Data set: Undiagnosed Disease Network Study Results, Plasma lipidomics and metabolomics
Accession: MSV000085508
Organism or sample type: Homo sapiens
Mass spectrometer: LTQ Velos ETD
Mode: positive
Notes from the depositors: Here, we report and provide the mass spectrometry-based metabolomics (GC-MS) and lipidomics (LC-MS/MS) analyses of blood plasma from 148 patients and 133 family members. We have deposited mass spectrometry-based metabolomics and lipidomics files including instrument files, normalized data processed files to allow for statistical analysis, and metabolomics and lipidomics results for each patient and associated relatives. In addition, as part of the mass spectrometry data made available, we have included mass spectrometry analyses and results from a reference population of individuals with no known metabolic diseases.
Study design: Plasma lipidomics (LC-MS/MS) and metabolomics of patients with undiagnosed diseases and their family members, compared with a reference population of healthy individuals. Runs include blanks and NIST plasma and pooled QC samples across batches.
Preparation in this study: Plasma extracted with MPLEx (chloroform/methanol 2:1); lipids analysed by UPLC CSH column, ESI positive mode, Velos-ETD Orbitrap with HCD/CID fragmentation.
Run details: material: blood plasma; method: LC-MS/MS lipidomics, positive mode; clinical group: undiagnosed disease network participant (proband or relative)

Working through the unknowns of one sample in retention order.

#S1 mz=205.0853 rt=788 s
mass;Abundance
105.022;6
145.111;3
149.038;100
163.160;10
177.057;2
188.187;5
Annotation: Ion C12H13O3+, likely [M+H]+ of C12H12O3; structure open.

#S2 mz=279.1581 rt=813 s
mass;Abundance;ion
109.101;3;
123.116;3;
149.023;100;C8H5O3+
261.255;3;
Annotation: [M+H]+ of C16H22O4; a weak lead is Dibutyl phthalate, CCCCOC(=O)c1ccccc1C(=O)OCCCC or something close to it. Confidence 0.51.
Chance of each structure for C16H22O4 [M+H]+: Dibutyl phthalate, CCCCOC(=O)c1ccccc1C(=O)OCCCC 0.51 | Diisobutyl phthalate, CC(C)COC(=O)c1ccccc1C(=O)OCC(C)C 0.07 | MEHP, CCCCC(CC)COC(=O)c1ccccc1C(=O)O 0.05 | none of these 0.37

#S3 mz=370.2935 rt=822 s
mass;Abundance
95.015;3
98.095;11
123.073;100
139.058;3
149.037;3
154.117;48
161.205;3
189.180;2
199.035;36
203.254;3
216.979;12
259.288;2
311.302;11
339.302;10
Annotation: Ion formula probably C21H40NO4+. Much of the strong signal is not assigned to this ion.

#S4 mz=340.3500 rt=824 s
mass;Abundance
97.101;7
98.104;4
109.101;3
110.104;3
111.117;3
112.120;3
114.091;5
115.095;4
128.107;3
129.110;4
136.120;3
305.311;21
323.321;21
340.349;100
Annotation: By mass alone: 128.107 C7H14NO+, 114.091 C6H12NO+, 111.117 C8H15+, 109.101 C8H13+, 97.101 C7H13+.

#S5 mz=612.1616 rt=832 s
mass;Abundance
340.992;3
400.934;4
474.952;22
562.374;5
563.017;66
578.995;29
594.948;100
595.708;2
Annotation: Likely siloxane background ion. A better scan would help confirm this. Confidence 0.93.

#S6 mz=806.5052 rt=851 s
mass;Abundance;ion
241.130;10;C13H18N2NaO+
370.144;61;C24H20NO3+
371.123;4;
588.327;100;C34H47NNaO6+
589.322;10;C33H46N2NaO6+
806.494;67;
Annotation: Ion C48H69N3NaO6+, likely [M+Na]+ of C48H69N3O6; structure open. Class: Benzene and substituted derivatives. A better scan would help confirm this. Confidence 0.75.
Chance of each structure for C48H69N3O6 [M+Na]+: Irganox 3114, CC(C)(C)c1cc(Cn2c(=O)n(Cc3cc(C(C)(C)C)c(O)c(C(C)(C)C)c3)c(=O)n(Cc3cc(C(C)(C)C)c(O)c(C(C)(C)C)c3)c2=O)cc(C(C)(C)C)c1O 0.30 | none of these 0.70

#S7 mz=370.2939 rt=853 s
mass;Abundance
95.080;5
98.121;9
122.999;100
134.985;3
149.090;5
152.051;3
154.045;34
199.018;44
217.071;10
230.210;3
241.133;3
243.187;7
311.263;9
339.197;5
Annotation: Ion formula probably C21H40NO4+. Much of the strong signal is not assigned to this ion.

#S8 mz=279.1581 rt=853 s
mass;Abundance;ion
95.085;3;
149.023;100;C8H5O3+
Annotation: [M+H]+ of C16H22O4; a weak lead is Dibutyl phthalate, CCCCOC(=O)c1ccccc1C(=O)OCCCC or something close to it. Confidence 0.51.
Chance of each structure for C16H22O4 [M+H]+: Dibutyl phthalate, CCCCOC(=O)c1ccccc1C(=O)OCCCC 0.51 | Diisobutyl phthalate, CC(C)COC(=O)c1ccccc1C(=O)OCC(C)C 0.07 | MEHP, CCCCC(CC)COC(=O)c1ccccc1C(=O)O 0.05 | none of these 0.37

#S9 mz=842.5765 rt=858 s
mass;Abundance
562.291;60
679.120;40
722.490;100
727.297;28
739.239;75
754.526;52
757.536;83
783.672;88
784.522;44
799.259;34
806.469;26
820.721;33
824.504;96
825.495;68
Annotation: Ion formula probably C50H76N5O6+. This ion alone may not settle the call.

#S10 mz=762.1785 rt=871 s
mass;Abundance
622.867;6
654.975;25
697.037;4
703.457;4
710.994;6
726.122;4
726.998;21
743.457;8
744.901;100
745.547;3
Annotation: Likely siloxane background ion. A better scan would help confirm this. Confidence 0.93.

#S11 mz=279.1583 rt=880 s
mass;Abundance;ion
149.023;100;C8H5O3+
220.970;2;
Annotation: Ion C16H23O4+, likely [M+H]+ of C16H22O4; structure open. Confidence 0.91.
Chance of each structure for C16H22O4 [M+H]+: Dibutyl phthalate, CCCCOC(=O)c1ccccc1C(=O)OCCCC 0.30 | Diisobutyl phthalate, CC(C)COC(=O)c1ccccc1C(=O)OCC(C)C 0.08 | MEHP, CCCCC(CC)COC(=O)c1ccccc1C(=O)O 0.05 | Octyl hydrogen phthalate, CCCCCCCCOC(=O)c1ccccc1C(=O)O 0.05 | none of these 0.52

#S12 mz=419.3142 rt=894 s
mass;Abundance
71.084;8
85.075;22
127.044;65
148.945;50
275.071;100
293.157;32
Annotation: Ion formula probably C26H43O4+. A better scan would help confirm this. Much of the strong signal is not assigned to this ion.

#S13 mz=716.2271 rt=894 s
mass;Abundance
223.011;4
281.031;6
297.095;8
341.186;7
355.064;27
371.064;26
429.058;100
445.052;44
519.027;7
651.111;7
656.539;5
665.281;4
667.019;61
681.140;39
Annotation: Likely siloxane background ion. A better scan would help confirm this. Confidence 0.93.

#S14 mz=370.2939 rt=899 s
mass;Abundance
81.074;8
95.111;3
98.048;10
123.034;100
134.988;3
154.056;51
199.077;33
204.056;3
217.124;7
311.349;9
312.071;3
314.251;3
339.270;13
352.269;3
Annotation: Ion formula probably C21H40NO4+. A better scan would help confirm this.

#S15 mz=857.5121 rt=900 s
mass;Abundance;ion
264.964;3;
282.910;100;
575.384;33;C32H57NaO5P+
597.397;68;
601.142;3;
615.390;6;
Annotation: Likely the lipid PI 34:2 (C43H79O13P, [M+Na]+). A better scan would help confirm this. Confidence 0.79.

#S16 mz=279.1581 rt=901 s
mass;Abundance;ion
149.023;100;C8H5O3+
Annotation: Ion C16H23O4+, likely [M+H]+ of C16H22O4; structure open. Class: Benzene and substituted derivatives. Confidence 0.77.
Chance of each structure for C16H22O4 [M+H]+: Dibutyl phthalate, CCCCOC(=O)c1ccccc1C(=O)OCCCC 0.27 | Diisobutyl phthalate, CC(C)COC(=O)c1ccccc1C(=O)OCC(C)C 0.05 | Octyl hydrogen phthalate, CCCCCCCCOC(=O)c1ccccc1C(=O)O 0.04 | none of these 0.64

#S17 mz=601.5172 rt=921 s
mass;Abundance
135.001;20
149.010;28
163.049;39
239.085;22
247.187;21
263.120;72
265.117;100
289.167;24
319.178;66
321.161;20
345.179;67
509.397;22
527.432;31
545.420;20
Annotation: Ion formula probably C39H69O4+. A better scan would help confirm this. Much of the strong signal is not assigned to this ion.

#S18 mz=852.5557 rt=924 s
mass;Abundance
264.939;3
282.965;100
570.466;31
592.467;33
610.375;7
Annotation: Ion formula probably C43H83NO13P+. This ion alone may not settle the call.

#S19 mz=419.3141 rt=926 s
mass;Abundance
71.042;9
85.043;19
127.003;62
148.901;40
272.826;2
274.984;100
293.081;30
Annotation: Ion formula probably C26H43O4+. Much of the strong signal is not assigned to this ion.

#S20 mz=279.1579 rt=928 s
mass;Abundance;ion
149.023;100;C8H5O3+
Annotation: Ion C16H23O4+, likely [M+H]+ of C16H22O4; structure open. Class: Benzene and substituted derivatives. Confidence 0.89.
Chance of each structure for C16H22O4 [M+H]+: Dibutyl phthalate, CCCCOC(=O)c1ccccc1C(=O)OCCCC 0.29 | Diisobutyl phthalate, CC(C)COC(=O)c1ccccc1C(=O)OCC(C)C 0.07 | Octyl hydrogen phthalate, CCCCCCCCOC(=O)c1ccccc1C(=O)O 0.05 | none of these 0.59

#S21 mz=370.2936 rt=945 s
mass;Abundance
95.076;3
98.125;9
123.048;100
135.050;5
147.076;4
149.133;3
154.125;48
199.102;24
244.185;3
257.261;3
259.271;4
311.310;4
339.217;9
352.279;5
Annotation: Ion formula probably C21H40NO4+. Much of the strong signal is not assigned to this ion.

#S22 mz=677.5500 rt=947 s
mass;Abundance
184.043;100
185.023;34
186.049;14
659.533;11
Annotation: Likely inorganic or metal-containing ion. A better scan would help confirm this. Confidence 0.73.

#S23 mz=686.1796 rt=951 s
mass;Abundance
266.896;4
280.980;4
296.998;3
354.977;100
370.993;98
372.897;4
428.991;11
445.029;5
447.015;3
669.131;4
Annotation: Likely siloxane background ion. A better scan would help confirm this. Confidence 0.93.

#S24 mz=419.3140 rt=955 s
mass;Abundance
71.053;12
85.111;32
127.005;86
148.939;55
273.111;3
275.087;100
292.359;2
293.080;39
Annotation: The ion is C26H43O4+. A better scan would help confirm this. Much of the strong signal is not assigned to this ion.

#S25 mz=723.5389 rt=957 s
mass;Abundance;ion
146.982;14;C2H5NaO4P+
500.483;3;
518.493;3;
540.475;100;
541.478;13;
664.468;42;C36H68NNaO6P+ (C3H9N lost)
665.472;6;
723.541;4;C39H77N2NaO6P+ precursor
Annotation: A weak lead: SM 34:2;O2, C39H77N2O6P, [M+Na]+. Confidence 0.54.

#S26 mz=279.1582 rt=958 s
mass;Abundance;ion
149.023;100;C8H5O3+
Annotation: Ion C16H23O4+, likely [M+H]+ of C16H22O4; structure open. Confidence 0.77.
Chance of each structure for C16H22O4 [M+H]+: Dibutyl phthalate, CCCCOC(=O)c1ccccc1C(=O)OCCCC 0.27 | Diisobutyl phthalate, CC(C)COC(=O)c1ccccc1C(=O)OCC(C)C 0.07 | Octyl hydrogen phthalate, CCCCCCCCOC(=O)c1ccccc1C(=O)O 0.06 | none of these 0.60

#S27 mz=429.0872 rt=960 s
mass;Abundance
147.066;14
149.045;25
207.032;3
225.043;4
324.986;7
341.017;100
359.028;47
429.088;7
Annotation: Likely siloxane background ion. Confidence 0.95.

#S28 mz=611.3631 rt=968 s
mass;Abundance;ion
443.177;12;C28H28O3P+
499.239;100;C32H36O3P+
555.302;25;C36H44O3P+ (C4H8 lost)
611.365;2;C40H52O3P+ precursor
Annotation: Ion formula probably C40H52O3P+. Confidence 0.66.
Chance of each structure for C40H51O3P [M+H]+: CC(C)(C)c1ccc(OP(Oc2ccc(-c3ccccc3)cc2)Oc2ccc(C(C)(C)C)cc2C(C)(C)C)c(C(C)(C)C)c1 (in silico) 0.10 | none of these 0.90

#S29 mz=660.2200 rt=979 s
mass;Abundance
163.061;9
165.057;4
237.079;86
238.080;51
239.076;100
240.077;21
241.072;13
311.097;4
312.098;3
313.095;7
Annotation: Formula candidates: C31H38N3O11S+ (100% of fragment height).
